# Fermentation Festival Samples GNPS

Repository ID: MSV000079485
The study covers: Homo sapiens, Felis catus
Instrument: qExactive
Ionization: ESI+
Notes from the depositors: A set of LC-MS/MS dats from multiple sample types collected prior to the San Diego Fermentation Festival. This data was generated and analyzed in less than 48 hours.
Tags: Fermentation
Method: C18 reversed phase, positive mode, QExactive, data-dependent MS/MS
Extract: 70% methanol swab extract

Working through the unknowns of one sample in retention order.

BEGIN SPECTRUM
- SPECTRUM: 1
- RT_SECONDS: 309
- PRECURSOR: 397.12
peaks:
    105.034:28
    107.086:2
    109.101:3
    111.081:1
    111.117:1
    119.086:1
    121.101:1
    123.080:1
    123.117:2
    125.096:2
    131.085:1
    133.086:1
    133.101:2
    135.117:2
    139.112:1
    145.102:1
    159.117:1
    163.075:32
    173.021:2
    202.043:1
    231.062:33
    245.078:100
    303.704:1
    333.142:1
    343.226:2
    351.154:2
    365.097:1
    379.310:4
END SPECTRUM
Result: Not annotated.

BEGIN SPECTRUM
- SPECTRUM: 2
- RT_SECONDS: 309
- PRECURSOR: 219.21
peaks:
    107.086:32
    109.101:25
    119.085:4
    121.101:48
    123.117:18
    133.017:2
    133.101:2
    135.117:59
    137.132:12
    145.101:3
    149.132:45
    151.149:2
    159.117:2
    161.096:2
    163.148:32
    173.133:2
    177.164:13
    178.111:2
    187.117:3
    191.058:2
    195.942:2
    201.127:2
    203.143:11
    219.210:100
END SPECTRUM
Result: Low-mass fragments fit 163.148 C12H19+, 149.132 C11H17+, 137.132 C10H17+, 135.117 C10H15+, 123.117 C9H15+, 119.085 C9H11+, 109.101 C8H13+, 107.086 C8H11+.

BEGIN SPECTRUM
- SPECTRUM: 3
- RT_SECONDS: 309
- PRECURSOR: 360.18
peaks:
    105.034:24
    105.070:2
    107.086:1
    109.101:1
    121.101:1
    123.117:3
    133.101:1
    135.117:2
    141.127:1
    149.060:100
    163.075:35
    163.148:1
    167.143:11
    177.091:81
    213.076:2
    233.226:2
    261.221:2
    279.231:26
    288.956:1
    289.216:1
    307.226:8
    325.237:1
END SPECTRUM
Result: Low-mass fragments fit 167.143 C11H19O+.

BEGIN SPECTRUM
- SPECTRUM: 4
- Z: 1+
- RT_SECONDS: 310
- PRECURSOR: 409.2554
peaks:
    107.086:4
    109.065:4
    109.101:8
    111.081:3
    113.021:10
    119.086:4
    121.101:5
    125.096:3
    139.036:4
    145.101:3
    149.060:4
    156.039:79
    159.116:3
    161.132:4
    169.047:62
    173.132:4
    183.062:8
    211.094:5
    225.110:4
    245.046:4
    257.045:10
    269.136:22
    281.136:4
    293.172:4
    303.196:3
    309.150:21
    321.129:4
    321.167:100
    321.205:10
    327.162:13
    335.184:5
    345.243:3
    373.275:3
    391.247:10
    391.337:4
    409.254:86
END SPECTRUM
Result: Low-mass fragments fit 109.101 C8H13+.

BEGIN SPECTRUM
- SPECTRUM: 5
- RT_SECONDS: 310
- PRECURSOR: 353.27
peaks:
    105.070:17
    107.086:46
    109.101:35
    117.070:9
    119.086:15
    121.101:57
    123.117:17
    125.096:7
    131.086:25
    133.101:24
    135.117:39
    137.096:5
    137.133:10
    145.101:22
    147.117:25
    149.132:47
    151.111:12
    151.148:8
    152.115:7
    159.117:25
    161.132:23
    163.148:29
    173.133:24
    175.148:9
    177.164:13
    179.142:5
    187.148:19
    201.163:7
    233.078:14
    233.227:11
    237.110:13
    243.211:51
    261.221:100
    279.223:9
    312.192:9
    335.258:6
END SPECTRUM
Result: Low-mass fragments fit 163.148 C12H19+, 161.132 C12H17+, 151.148 C11H19+, 151.111 C10H15O+, 149.132 C11H17+, 147.117 C11H15+, 145.101 C11H13+, 137.133 C10H17+, 137.096 C9H13O+, 135.117 C10H15+, 133.101 C10H13+, 131.086 C10H11+, 125.096 C8H13O+, 123.117 C9H15+, 119.086 C9H11+, 117.070 C9H9+, 109.101 C8H13+, 107.086 C8H11+, 105.070 C8H9+.

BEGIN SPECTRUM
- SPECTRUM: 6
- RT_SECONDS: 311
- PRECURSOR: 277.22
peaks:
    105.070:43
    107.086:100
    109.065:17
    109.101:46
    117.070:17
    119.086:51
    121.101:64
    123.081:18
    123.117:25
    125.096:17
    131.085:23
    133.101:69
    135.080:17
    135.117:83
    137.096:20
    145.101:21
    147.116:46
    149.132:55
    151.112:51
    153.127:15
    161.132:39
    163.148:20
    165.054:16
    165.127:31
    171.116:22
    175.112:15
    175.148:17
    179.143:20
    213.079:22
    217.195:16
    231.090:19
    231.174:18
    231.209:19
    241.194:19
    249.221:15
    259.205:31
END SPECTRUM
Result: No confident match or formula.

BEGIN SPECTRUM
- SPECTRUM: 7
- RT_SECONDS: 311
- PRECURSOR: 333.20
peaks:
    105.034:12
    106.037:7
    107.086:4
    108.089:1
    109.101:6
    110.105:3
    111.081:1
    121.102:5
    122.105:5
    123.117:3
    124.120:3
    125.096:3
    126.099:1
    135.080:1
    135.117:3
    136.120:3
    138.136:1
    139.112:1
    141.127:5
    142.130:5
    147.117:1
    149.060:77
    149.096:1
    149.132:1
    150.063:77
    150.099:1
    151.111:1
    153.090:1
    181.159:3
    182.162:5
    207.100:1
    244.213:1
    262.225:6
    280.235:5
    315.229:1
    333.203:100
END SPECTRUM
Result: Low-mass fragments fit 141.127 C9H17O+, 109.101 C8H13+, 107.086 C8H11+.

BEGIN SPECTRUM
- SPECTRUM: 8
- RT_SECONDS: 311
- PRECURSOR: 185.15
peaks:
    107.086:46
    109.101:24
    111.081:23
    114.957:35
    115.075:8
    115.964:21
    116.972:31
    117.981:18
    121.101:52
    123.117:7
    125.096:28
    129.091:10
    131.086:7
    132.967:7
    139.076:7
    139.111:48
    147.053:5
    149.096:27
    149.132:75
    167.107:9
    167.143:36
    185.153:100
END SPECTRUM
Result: No confident match or formula.

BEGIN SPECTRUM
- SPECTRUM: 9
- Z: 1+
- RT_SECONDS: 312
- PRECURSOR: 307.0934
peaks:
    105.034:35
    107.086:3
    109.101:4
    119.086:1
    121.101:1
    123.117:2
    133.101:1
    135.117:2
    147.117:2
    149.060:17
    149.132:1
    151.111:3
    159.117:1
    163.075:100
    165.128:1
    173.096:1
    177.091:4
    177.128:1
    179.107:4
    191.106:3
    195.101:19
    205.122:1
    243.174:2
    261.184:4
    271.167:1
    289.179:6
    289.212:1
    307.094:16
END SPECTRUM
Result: Not annotated.

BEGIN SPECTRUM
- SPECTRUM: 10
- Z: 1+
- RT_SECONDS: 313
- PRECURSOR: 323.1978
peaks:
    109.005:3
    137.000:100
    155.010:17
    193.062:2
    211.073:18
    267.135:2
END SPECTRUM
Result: No confident match or formula.

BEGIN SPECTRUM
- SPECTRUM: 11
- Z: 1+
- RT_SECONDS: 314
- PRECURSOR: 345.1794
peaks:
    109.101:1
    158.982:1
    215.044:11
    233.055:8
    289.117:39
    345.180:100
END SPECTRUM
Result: Unknown.

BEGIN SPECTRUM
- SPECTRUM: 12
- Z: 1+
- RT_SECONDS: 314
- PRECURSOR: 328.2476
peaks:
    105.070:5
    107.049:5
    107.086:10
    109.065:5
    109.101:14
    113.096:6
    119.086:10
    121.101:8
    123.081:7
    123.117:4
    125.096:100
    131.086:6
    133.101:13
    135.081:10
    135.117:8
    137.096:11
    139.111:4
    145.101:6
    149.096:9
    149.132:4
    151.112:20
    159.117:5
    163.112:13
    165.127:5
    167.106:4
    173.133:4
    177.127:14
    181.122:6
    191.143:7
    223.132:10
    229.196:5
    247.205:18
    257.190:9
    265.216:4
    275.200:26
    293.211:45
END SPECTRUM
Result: Low-mass fragments fit 151.112 C10H15O+, 137.096 C9H13O+, 135.117 C10H15+, 125.096 C8H13O+, 123.081 C8H11O+, 119.086 C9H11+, 113.096 C7H13O+, 109.101 C8H13+, 107.086 C8H11+, 107.049 C7H7O+, 105.070 C8H9+.

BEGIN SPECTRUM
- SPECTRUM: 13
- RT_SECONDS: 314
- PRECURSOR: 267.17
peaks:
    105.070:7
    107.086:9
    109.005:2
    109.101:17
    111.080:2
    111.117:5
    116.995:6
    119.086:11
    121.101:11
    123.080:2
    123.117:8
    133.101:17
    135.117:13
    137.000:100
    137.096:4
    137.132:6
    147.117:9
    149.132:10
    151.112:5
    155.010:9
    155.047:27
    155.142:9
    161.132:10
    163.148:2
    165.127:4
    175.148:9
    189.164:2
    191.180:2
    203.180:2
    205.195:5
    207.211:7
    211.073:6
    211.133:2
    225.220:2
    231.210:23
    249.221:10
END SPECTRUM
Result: Low-mass fragments fit 161.132 C12H17+, 151.112 C10H15O+, 149.132 C11H17+, 147.117 C11H15+, 137.132 C10H17+, 135.117 C10H15+, 133.101 C10H13+, 123.117 C9H15+, 119.086 C9H11+, 109.101 C8H13+, 107.086 C8H11+, 105.070 C8H9+.

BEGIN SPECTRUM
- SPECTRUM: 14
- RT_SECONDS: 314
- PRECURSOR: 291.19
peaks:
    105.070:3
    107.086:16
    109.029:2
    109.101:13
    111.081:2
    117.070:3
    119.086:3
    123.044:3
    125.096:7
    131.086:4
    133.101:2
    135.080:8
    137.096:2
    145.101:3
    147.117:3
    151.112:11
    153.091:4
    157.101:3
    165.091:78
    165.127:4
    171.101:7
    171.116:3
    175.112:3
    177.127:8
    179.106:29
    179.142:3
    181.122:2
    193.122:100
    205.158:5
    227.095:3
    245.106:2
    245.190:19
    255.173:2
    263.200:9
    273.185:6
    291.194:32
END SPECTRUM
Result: Low-mass fragments fit 171.101 C9H15O3+, 125.096 C8H13O+, 109.101 C8H13+, 107.086 C8H11+.

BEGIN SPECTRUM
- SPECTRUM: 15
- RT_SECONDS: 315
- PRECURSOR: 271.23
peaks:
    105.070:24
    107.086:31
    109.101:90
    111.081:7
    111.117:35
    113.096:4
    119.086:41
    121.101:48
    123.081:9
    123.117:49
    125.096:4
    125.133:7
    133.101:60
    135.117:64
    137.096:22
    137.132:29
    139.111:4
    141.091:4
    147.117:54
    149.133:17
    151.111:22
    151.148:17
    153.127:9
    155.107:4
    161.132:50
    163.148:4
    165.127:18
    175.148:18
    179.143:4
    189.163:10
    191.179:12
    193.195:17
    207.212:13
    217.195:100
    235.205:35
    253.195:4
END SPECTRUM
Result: Unknown.

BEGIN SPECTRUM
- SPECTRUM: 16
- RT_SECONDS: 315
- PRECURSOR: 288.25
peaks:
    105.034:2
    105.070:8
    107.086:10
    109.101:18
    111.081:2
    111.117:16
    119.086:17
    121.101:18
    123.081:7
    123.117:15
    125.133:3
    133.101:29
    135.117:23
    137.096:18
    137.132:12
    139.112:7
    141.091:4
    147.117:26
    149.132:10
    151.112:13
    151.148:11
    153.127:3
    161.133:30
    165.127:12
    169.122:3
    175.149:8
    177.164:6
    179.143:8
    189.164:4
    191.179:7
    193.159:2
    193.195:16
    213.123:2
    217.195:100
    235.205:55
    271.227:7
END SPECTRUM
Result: No annotation.
